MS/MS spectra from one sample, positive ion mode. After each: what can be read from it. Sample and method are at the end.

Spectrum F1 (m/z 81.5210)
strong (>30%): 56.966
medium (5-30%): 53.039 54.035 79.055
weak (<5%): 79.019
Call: No confident formula. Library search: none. RT = 3.4 min

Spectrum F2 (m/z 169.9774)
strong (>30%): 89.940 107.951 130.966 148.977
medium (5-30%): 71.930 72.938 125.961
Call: Reads as inorganic or metal-containing ion. RT = 3.5 min

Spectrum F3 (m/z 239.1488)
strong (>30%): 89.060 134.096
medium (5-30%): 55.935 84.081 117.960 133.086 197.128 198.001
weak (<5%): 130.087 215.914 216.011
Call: Low-mass fragments fit 134.096 C9H12N+, 89.060 C4H9O2+, 84.081 C5H10N+. Commonly read as 89.060 (polyethylene glycol unit), though other structures fit. No confident formula. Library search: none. RT = 3.6 min

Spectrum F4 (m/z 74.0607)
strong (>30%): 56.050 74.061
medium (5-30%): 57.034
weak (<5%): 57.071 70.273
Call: Tentative composition C3H8NO+. RT = 3.5 min.
Chance of each structure for C3H7NO [M+H]+: 2-aminoprop-2-en-1-ol, C=C(N)CO (0.15); N-Methylacetamide, CNC(C)=O (0.11); Propanamide, CCC(N)=O (0.09); 3-aminoprop-2-en-1-ol, NC=CCO (0.08); Aminoacetone, CC(=O)CN (0.07); not listed (0.50)
Peak formulas, by exact mass: 56.050 = C3H6N+ (loss of H2O); 57.034 = C3H5O+ (loss of NH3); 74.061 = precursor

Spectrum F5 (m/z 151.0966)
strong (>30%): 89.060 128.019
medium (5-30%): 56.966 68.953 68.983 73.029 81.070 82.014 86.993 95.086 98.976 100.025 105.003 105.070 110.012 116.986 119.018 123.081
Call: Likely Triethylene glycol, OCCOCCOCCO (C6H14O4, [M+H]+). Much of the strong signal is not assigned to this ion. RT = 3.4 min

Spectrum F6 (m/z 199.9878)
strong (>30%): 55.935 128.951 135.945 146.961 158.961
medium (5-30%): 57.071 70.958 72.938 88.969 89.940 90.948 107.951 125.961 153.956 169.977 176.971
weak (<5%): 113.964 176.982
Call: Reads as inorganic or metal-containing ion. RT = 3.5 min

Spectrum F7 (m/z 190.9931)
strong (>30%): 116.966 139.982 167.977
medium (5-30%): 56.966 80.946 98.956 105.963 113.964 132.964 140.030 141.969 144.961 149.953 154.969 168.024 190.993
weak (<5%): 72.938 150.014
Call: Reads as inorganic or metal-containing ion. RT = 3.6 min

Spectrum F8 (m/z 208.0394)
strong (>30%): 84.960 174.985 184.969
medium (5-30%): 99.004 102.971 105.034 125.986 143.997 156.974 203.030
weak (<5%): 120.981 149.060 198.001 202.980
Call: Reads as inorganic or metal-containing ion. RT = 3.5 min

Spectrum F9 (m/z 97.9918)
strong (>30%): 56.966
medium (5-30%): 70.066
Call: Reads as inorganic or metal-containing ion. This scan alone may not settle the call. RT = 3.5 min

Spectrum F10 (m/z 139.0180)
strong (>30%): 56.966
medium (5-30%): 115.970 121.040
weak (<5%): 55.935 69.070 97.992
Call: Likely calcium adduct ion: CaC4H7N2O+. This scan alone may not settle the call. RT = 3.5 min

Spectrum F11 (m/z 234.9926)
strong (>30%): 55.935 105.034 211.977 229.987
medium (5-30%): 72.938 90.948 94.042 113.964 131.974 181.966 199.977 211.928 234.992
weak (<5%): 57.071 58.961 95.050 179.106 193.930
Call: Reads as inorganic or metal-containing ion. RT = 3.5 min

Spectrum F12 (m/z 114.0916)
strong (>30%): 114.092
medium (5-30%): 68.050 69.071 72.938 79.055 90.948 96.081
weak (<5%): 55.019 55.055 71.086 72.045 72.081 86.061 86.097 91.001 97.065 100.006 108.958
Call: Likely formula C6H11NO ([M+H]+, ion C6H12NO+). RT = 3.4 min.
Chance of each structure: Caprolactam, OC1=NCCCCC1 as [M+H]+ (0.12); Aminocaproic acid, NCCCCCC(=O)O as [M+H-H2O]+ (0.04); Leucine, CC(C)CC(N)C(=O)O as [M+H-H2O]+ (0.04); 3-iminohexan-2-one, CCCC(=N)C(C)=O as [M+H]+ (0.03); not listed (0.77)
Peak formulas, by exact mass: 55.019 = C3H3O+ (loss of C3H9N); 55.055 = C4H7+ (loss of C2H5NO); 68.050 = C4H6N+ (loss of C2H6O); 69.071 = C5H9+ (loss of CH3NO); 71.086 = C5H11+ (loss of HNCO); 72.045 = C3H6NO+ (loss of C3H6); 72.081 = C4H10N+ (loss of C2H2O); 79.055 = C6H7+ (loss of H2O + NH3); 86.061 = C4H8NO+ (loss of C2H4); 86.097 = C5H12N+ (loss of CO); 96.081 = C6H10N+ (loss of H2O); 97.065 = C6H9O+ (loss of NH3); 114.092 = precursor

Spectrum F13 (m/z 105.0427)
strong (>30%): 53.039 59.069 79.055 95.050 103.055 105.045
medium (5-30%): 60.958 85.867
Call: Tentative composition C4H6N2Na+. This ion alone may not settle the call. RT = 3.6 min

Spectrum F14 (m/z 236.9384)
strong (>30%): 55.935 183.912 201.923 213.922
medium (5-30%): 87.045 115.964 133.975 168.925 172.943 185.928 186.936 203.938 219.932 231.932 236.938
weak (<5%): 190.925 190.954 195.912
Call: Reads as inorganic or metal-containing ion. RT = 3.5 min

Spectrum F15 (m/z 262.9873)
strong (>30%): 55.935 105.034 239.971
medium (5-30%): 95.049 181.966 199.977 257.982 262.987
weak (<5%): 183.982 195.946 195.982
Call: Reads as inorganic or metal-containing ion. RT = 3.5 min

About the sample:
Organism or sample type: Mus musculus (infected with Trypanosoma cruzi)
Instrument: Q Exactive
Run details: method: polar C18, positive mode, Q Exactive; material: blood plasma; extract: methanol (100%); treatment: carnitine; latitude and longitude as deposited: 35.19 N, 97.44 W; health: acute Chagas disease
Study: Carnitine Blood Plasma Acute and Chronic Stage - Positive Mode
